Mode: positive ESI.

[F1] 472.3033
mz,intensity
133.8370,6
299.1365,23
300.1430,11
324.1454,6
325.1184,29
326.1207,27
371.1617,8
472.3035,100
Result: Composition C26H43NNaO5+; not identified further. Another ion of the same compound would help confirm this. RT 273 s.

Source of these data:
Sample origin: Homo sapiens
Mass spectrometer: Q Exactive
Preparation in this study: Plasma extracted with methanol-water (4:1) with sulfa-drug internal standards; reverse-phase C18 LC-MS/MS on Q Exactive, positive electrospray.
Material: blood plasma
Extract: methanol-water (4:1)
Clinical group: sleep deprivation
Sampling clock time: 5:20
Time: Visit2
Method: C18 positive mode Q Exactive
Study: ONR Primary - Human-Plasma
MassIVE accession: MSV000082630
